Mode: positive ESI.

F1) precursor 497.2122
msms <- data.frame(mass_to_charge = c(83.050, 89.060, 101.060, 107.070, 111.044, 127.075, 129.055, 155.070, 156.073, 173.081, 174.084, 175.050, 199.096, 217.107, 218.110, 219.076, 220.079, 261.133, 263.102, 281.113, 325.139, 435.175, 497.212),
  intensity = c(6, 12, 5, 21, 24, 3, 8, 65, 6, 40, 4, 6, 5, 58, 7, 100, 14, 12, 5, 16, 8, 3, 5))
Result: Likely magnesium adduct ion: MgC17H37N4O9S+. (p = 0.82). Eluted at 3.9 min.

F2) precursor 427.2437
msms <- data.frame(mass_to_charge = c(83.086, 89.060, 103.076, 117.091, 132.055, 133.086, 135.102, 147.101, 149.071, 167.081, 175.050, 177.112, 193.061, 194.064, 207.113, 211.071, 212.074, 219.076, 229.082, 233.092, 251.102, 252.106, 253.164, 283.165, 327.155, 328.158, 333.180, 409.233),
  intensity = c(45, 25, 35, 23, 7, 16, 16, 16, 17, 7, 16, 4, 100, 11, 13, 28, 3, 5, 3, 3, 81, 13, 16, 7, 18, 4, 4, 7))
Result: Best ion formula, uncertain: C21H35N2O7+. (p = 0.81). Eluted at 3.9 min.
Peak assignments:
  m/z 409.233 C21H33N2O6+ (loss of H2O)
  m/z 327.155 C15H23N2O6+
  m/z 283.165 C14H23N2O4+
  m/z 253.164 C11H25O6+
  m/z 251.102 C12H15N2O4+
  m/z 219.076 C11H11N2O3+
  m/z 211.071 C9H11N2O4+
  m/z 207.113 C11H15N2O2+
  m/z 193.061 C9H9N2O3+
  m/z 175.050 C9H7N2O2+
  m/z 167.081 C8H11N2O2+
  m/z 149.071 C8H9N2O+
  m/z 147.101 C7H15O3+
  m/z 135.102 C6H15O3+
  m/z 133.086 C6H13O3+
  m/z 117.091 C6H13O2+
  m/z 103.076 C5H11O2+
  m/z 89.060 C4H9O2+
  m/z 83.086 C6H11+

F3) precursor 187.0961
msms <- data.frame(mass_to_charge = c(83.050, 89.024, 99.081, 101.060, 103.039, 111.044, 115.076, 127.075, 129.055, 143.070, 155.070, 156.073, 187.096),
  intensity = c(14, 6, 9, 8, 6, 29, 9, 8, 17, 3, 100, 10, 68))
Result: Likely formula C9H14O4 ([M+H]+, ion C9H15O4+). (p = 0.75). Eluted at 3.9 min.
Peak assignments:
  m/z 187.096 precursor
  m/z 129.055 C6H9O3+ (loss of C3H6O)
  m/z 127.075 C7H11O2+ (loss of C2H4O2)
  m/z 115.076 C6H11O2+ (loss of C3H4O2)
  m/z 111.044 C6H7O2+ (loss of C3H8O2)
  m/z 103.039 C4H7O3+ (loss of C5H8O)
  m/z 101.060 C5H9O2+ (loss of C4H6O2)
  m/z 99.081 C6H11O+ (loss of C3H4O3)
  m/z 89.024 C3H5O3+ (loss of C6H10O)
  m/z 83.050 C5H7O+

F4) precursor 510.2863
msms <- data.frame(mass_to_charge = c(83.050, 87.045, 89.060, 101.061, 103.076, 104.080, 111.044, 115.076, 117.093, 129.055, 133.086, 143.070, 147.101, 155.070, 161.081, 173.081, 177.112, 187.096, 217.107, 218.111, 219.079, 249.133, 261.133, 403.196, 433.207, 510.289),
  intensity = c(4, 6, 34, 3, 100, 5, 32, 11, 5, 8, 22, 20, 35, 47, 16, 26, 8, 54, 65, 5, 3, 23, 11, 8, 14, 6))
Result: Likely formula C23H40O11 ([M+NH4]+, ion C23H44NO11+). A better scan would help confirm this. (p = 0.79). Eluted at 3.9 min.
Peak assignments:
  m/z 510.289 precursor
  m/z 433.207 C20H33O10+ (loss of C3H11NO)
  m/z 261.133 C12H21O6+
  m/z 249.133 C11H21O6+
  m/z 217.107 C10H17O5+
  m/z 187.096 C9H15O4+
  m/z 177.112 C8H17O4+
  m/z 173.081 C8H13O4+
  m/z 161.081 C7H13O4+
  m/z 147.101 C7H15O3+
  m/z 143.070 C7H11O3+
  m/z 133.086 C6H13O3+
  m/z 129.055 C6H9O3+
  m/z 117.093 C6H13O2+
  m/z 115.076 C6H11O2+
  m/z 111.044 C6H7O2+
  m/z 103.076 C5H11O2+
  m/z 89.060 C4H9O2+
  m/z 87.045 C4H7O2+
  m/z 83.050 C5H7O+

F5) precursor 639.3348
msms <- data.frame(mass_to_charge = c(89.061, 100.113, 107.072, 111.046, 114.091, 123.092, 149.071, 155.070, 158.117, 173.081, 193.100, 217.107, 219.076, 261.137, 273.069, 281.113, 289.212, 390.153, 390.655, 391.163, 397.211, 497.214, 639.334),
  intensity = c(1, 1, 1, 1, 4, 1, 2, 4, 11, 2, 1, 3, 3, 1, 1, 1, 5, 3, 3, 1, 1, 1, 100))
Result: Ion formula C28H56KO13+; adduct and structure open. This ion alone may not settle the call. Eluted at 3.9 min.

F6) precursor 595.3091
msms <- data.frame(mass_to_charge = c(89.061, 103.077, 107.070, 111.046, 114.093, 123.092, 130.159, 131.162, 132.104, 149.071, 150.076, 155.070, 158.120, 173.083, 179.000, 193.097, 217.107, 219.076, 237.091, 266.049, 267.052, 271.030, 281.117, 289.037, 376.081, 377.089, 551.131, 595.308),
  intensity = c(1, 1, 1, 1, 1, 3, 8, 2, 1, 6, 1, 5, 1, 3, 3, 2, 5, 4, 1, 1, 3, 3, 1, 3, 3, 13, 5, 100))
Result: Ion formula C26H52KO12+; adduct and structure open. This ion alone may not settle the call. Eluted at 4.0 min.

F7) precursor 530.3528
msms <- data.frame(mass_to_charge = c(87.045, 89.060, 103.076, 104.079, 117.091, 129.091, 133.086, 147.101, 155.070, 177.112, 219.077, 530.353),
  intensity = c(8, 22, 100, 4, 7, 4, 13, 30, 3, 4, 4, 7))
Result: [M+NH4]+ of C24H48O11; best candidate, uncertain: C=CCOCCOCCOCCOCCOCCOCCOCCOCCOCCOCCOC. (p = 0.54). Eluted at 4.0 min.
Peak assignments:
  m/z 530.353 precursor
  m/z 147.101 C7H15O3+
  m/z 133.086 C6H13O3+
  m/z 117.091 C6H13O2+
  m/z 103.076 C5H11O2+
  m/z 89.060 C4H9O2+
  m/z 87.045 C4H7O2+
Chance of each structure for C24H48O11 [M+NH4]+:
  C=CCOCCOCCOCCOCCOCCOCCOCCOCCOCCOCCOC (54%)
  C=COCCCOCCOCCOCCOCCOCCOCCOCCOCCOCCOC (3%)
  none of these (43%)

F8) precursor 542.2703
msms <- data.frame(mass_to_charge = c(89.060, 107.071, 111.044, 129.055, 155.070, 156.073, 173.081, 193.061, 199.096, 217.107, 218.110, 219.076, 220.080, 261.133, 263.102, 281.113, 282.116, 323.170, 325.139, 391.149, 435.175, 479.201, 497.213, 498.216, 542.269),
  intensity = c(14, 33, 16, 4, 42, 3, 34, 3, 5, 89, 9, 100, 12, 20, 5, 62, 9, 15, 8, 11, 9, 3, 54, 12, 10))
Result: Neutral losses: C2H7N to 497.213. Low-mass fragments fit 107.071 C4H11O3+, 89.060 C4H9O2+. Eluted at 4.0 min.

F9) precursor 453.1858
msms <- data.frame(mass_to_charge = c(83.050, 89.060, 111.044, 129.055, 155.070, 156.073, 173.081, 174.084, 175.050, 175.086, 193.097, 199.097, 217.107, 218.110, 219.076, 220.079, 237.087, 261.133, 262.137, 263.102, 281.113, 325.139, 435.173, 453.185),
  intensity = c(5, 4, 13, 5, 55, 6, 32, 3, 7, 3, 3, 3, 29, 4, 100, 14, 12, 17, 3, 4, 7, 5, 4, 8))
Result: Tentative formulas, best first: C25H29N2O4S+ (100% of fragment height). Eluted at 4.0 min.

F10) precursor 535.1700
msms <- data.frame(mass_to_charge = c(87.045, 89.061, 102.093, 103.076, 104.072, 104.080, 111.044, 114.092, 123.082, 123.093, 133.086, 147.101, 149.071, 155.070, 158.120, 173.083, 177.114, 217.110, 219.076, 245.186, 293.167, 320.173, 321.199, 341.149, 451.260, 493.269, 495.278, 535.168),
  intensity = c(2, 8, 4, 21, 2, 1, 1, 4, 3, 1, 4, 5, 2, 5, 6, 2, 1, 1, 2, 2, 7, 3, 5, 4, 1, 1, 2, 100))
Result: Low-mass fragments fit 123.093 C7H11N2+, 123.082 C8H11O+, 104.072 C4H10NO2+, 102.093 C5H12NO+, 89.061 C4H9O2+, 87.045 C4H7O2+. Eluted at 4.0 min.

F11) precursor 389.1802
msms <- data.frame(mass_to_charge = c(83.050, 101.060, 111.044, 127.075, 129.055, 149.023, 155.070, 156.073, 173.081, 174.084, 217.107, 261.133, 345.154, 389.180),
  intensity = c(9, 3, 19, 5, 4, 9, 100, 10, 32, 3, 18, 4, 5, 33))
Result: [M+H]+ of C18H28O9; best candidate, uncertain: 1,4,7,14,17-pentaoxacyclotricosane-8,13,18,23-tetrone, O=C1CCCCC(=O)OCCOC(=O)CCCCC(=O)OCCOCCO1. (p = 0.65). Eluted at 4.0 min.
Peak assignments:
  m/z 389.180 precursor
  m/z 345.154 C16H25O8+ (loss of C2H4O)
  m/z 217.107 C10H17O5+
  m/z 173.081 C8H13O4+
  m/z 149.023 C8H5O3+
  m/z 127.075 C7H11O2+
  m/z 111.044 C6H7O2+
  m/z 83.050 C5H7O+
Chance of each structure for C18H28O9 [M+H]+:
  1,4,7,14,17-pentaoxacyclotricosane-8,13,18,23-tetrone, O=C1CCCCC(=O)OCCOC(=O)CCCCC(=O)OCCOCCO1 (65%)
  none of these (35%)

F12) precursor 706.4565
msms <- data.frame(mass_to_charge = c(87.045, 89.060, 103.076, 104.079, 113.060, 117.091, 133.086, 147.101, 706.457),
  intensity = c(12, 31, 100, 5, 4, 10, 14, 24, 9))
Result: Best ion formula, uncertain: C32H68NO15+. (p = 0.78). Eluted at 4.0 min.
Peak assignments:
  m/z 706.457 precursor
  m/z 147.101 C7H15O3+
  m/z 133.086 C6H13O3+
  m/z 117.091 C6H13O2+
  m/z 103.076 C5H11O2+
  m/z 89.060 C4H9O2+
  m/z 87.045 C4H7O2+
Chance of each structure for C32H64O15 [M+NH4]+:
  C=CCOCCOCCOCCOCCOCCOCCOCCOCCOCCOCCOCCOCCOCCOCCOC (30%)
  COCCOCCOCCOCCOCCOCCOCCOCCOCCOCCOCCOCCOCCOC1CCCCO1 (in silico) (3%)
  C=C(C)OCCOCCOCCOCCOCCOCCOCCOCCOCCOCCOCCOCCOCCOCCOC (in silico) (3%)
  none of these (64%)

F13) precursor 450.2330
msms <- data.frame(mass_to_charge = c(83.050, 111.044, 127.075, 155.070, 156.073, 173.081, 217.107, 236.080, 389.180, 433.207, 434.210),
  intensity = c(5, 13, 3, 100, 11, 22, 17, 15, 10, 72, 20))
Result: Likely 1,4,7,14,17,20-hexaoxacyclohexacosane-8,13,21,26-tetrone, O=C1CCCCC(=O)OCCOCCOC(=O)CCCCC(=O)OCCOCCO1 (C20H32O10, [M+NH4]+). Likely class: Carboxylic acids and derivatives. (p = 0.74). Eluted at 4.1 min.
Peak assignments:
  m/z 433.207 C20H33O10+ (loss of NH3)
  m/z 389.180 C18H29O9+ (loss of C2H7NO)
  m/z 217.107 C10H17O5+
  m/z 173.081 C8H13O4+
  m/z 111.044 C6H7O2+
  m/z 83.050 C5H7O+
Chance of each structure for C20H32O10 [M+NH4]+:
  1,4,7,14,17,20-hexaoxacyclohexacosane-8,13,21,26-tetrone, O=C1CCCCC(=O)OCCOCCOC(=O)CCCCC(=O)OCCOCCO1 (74%)
  none of these (26%)

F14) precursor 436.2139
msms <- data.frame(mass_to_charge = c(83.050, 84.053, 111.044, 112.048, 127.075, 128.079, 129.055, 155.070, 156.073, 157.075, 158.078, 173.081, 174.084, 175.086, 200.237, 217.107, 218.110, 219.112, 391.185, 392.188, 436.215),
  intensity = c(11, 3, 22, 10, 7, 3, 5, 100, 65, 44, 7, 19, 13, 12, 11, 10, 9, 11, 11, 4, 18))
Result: Likely magnesium adduct ion: MgC16H34N3O9+. (p = 0.76). Eluted at 4.1 min.

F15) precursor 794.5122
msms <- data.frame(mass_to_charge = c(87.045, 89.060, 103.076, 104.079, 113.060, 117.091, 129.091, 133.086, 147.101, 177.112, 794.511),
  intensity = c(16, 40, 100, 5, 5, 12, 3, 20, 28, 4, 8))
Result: Best ion formula, uncertain: C36H76NO17+. (p = 0.78). Eluted at 4.1 min.
Peak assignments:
  m/z 794.511 precursor
  m/z 177.112 C8H17O4+
  m/z 147.101 C7H15O3+
  m/z 133.086 C6H13O3+
  m/z 117.091 C6H13O2+
  m/z 113.060 C6H9O2+
  m/z 103.076 C5H11O2+
  m/z 89.060 C4H9O2+
  m/z 87.045 C4H7O2+
Chance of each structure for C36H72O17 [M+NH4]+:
  C=CCOCCOCCOCCOCCOCCOCCOCCOCCOCCOCCOCCOCCOCCOCCOCCOCCOC (39%)
  C=COCCCOCCOCCOCCOCCOCCOCCOCCOCCOCCOCCOCCOCCOCCOCCOCCOC (6%)
  none of these (55%)

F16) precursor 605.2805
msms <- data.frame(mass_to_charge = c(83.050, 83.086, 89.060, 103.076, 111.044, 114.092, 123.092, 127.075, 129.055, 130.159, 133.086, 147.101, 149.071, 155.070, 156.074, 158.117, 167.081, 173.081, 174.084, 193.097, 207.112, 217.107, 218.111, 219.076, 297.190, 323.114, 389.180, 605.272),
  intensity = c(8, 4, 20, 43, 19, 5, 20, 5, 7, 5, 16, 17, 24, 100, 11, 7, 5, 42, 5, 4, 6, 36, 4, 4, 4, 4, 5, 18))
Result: Best ion formula, uncertain: C28H45O14+. A better scan would help confirm this. (p = 0.74). Eluted at 4.1 min.
Peak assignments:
  m/z 389.180 C18H29O9+
  m/z 297.190 C13H29O7+
  m/z 217.107 C10H17O5+
  m/z 173.081 C8H13O4+
  m/z 147.101 C7H15O3+
  m/z 133.086 C6H13O3+
  m/z 129.055 C6H9O3+
  m/z 127.075 C7H11O2+
  m/z 111.044 C6H7O2+
  m/z 103.076 C5H11O2+
  m/z 89.060 C4H9O2+
  m/z 83.050 C5H7O+

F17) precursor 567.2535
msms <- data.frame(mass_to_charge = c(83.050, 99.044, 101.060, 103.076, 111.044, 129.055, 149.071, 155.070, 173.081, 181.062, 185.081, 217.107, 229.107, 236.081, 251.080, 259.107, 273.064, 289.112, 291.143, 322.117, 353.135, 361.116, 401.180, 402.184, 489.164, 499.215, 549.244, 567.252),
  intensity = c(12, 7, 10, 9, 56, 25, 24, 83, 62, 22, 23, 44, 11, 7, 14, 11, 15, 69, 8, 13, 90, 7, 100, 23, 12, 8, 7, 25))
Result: Tentative formulas, best first: C27H39N2O11+ (100% of fragment height). Eluted at 4.1 min.

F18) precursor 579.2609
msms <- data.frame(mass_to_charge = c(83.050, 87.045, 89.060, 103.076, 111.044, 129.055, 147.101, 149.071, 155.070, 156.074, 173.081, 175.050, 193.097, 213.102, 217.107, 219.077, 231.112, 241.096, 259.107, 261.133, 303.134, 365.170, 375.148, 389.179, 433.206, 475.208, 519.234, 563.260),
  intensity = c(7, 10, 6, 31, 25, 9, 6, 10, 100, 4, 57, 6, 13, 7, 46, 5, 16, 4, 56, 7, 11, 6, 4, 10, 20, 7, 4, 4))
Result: Best ion formula, uncertain: C26H43O14+. This ion alone may not settle the call. (p = 0.69). Eluted at 4.2 min.
Peak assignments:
  m/z 475.208 C18H35O14+
  m/z 433.206 C20H33O10+
  m/z 389.179 C18H29O9+
  m/z 375.148 C13H27O12+
  m/z 261.133 C12H21O6+
  m/z 217.107 C10H17O5+
  m/z 173.081 C8H13O4+
  m/z 147.101 C7H15O3+
  m/z 129.055 C6H9O3+
  m/z 111.044 C6H7O2+
  m/z 103.076 C5H11O2+
  m/z 89.060 C4H9O2+
  m/z 87.045 C4H7O2+
  m/z 83.050 C5H7O+

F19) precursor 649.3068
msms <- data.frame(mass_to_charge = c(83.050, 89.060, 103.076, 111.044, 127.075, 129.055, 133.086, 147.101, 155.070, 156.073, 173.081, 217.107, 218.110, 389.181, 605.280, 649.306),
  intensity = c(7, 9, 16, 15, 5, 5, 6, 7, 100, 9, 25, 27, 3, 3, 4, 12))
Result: Best ion formula, uncertain: C30H49O15+. (p = 0.66). Eluted at 4.2 min.
Peak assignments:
  m/z 649.306 precursor
  m/z 217.107 C10H17O5+
  m/z 173.081 C8H13O4+
  m/z 147.101 C7H15O3+
  m/z 133.086 C6H13O3+
  m/z 129.055 C6H9O3+
  m/z 127.075 C7H11O2+
  m/z 111.044 C6H7O2+
  m/z 103.076 C5H11O2+
  m/z 89.060 C4H9O2+
  m/z 83.050 C5H7O+
Chance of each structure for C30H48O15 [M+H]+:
  O=C1CCCCC(=O)OCCOCCOC(=O)CCCCC(=O)OCCOCCOC(=O)CCCCC(=O)OCCOCCO1 (in silico) (22%)
  none of these (78%)

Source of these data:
Organism: Homo sapiens
Acquired on: Q Exactive
Study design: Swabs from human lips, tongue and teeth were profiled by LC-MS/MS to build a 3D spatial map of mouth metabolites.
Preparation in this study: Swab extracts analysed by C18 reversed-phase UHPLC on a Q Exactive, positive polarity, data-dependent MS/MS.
Method: C18 RP-UHPLC, Q Exactive, positive mode
Material: mouth swab
Title: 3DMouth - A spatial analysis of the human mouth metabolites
Tags: Human, Swab, Mouth, Teeth
